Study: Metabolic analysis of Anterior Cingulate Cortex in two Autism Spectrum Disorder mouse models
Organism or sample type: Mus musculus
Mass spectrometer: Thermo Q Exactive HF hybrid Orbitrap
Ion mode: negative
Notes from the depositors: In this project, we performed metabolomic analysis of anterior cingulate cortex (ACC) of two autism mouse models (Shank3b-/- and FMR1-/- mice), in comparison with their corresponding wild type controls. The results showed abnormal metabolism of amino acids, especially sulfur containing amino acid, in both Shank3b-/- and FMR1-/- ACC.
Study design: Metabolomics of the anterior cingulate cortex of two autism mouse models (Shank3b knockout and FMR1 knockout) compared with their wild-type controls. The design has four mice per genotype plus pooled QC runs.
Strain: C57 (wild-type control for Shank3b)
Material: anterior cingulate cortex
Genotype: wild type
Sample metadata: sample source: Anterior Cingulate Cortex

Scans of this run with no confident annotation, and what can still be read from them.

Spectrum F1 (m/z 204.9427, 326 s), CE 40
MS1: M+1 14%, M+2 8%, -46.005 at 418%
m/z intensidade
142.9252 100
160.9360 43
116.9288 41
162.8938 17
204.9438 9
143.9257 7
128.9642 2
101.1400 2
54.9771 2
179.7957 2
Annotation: Reads as inorganic or metal-containing ion. Estimated probability 0.80.

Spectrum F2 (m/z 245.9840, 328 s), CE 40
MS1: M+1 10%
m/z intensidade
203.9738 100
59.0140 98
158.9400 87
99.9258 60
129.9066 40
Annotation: Reads as inorganic or metal-containing ion. Estimated probability 0.80.

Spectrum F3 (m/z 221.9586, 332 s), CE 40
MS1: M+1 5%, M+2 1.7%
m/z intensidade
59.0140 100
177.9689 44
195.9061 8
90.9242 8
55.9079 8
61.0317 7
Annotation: Losses from the precursor: CO2 to 177.9689. No confident formula. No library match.

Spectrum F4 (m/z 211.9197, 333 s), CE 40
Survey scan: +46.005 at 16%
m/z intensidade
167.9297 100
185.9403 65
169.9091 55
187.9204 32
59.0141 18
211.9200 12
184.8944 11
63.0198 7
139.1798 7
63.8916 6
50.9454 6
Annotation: Reads as inorganic or metal-containing ion. Estimated probability 0.80.

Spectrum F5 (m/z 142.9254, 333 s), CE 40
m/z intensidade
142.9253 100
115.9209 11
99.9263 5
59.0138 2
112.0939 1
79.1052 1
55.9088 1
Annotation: Tentative composition C3BrN2-. This scan alone may not settle the call.

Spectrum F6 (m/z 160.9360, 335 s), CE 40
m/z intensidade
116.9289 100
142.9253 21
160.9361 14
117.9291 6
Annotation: Reads as inorganic or metal-containing ion. Estimated probability 0.80.

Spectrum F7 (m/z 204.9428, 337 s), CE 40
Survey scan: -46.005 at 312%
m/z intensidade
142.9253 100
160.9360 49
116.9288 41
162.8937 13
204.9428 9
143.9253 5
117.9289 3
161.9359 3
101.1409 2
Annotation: Reads as inorganic or metal-containing ion. Estimated probability 0.80.

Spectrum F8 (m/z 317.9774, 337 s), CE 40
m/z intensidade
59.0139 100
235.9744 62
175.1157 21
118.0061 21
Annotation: Likely salt cluster ion: C6H11NO8PNaK-. This scan alone may not settle the call. Estimated probability 0.93.

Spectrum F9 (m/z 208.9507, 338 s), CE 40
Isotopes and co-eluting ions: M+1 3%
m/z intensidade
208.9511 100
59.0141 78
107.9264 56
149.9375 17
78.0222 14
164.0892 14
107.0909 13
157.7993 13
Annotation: Reads as inorganic or metal-containing ion. Estimated probability 0.80.

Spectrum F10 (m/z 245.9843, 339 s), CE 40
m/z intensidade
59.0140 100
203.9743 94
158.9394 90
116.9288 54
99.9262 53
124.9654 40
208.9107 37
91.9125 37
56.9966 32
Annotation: Reads as inorganic or metal-containing ion. Estimated probability 0.80.

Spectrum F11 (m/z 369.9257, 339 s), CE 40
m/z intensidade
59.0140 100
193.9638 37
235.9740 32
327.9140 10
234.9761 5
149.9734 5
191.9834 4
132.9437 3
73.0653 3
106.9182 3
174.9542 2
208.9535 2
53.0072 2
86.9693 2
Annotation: Reads as inorganic or metal-containing ion. Estimated probability 0.80.

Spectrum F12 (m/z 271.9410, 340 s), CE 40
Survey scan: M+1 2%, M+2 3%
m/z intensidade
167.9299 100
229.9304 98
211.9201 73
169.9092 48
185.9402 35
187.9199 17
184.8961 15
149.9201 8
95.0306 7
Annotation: Reads as inorganic or metal-containing ion. Estimated probability 0.80.

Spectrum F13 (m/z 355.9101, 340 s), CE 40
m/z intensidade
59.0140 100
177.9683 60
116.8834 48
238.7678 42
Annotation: Reads as inorganic or metal-containing ion. Estimated probability 0.65.

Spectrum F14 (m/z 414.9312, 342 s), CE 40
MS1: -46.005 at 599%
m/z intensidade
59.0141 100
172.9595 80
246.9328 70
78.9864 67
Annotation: Reads as inorganic or metal-containing ion. Estimated probability 0.65.

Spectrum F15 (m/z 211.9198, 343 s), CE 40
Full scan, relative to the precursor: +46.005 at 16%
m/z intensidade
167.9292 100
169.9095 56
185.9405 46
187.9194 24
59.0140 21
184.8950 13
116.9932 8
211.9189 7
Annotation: Reads as inorganic or metal-containing ion. Estimated probability 0.80.

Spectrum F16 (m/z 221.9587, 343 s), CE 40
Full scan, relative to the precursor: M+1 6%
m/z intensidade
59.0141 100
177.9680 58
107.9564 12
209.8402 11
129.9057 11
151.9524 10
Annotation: Losses from the precursor: CO2 to 177.9680. No confident formula. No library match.

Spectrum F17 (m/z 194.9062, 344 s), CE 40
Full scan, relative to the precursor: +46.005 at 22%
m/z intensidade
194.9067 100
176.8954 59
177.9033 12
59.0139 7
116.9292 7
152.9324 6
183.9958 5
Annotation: Reads as inorganic or metal-containing ion. Estimated probability 0.80.

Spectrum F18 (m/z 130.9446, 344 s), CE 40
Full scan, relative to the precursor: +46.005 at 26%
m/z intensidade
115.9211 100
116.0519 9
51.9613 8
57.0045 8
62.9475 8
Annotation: Reads as inorganic or metal-containing ion. Estimated probability 0.65.

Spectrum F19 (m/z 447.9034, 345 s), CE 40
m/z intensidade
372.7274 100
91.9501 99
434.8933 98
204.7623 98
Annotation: Reads as inorganic or metal-containing ion. Estimated probability 0.65.

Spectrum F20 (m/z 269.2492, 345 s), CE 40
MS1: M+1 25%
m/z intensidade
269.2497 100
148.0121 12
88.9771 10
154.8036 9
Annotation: The ion is C17H33O2-.

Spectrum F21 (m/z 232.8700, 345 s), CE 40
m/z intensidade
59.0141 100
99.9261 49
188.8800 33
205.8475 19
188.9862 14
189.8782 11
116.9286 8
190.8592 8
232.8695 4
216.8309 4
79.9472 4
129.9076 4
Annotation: Reads as inorganic or metal-containing ion. Estimated probability 0.80. The spectrum may be mixed.

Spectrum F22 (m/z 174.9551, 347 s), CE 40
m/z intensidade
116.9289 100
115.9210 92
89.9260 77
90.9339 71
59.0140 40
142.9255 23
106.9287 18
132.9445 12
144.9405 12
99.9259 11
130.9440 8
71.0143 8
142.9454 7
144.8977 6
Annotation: Reads as inorganic or metal-containing ion. Estimated probability 0.80. The spectrum may be mixed.
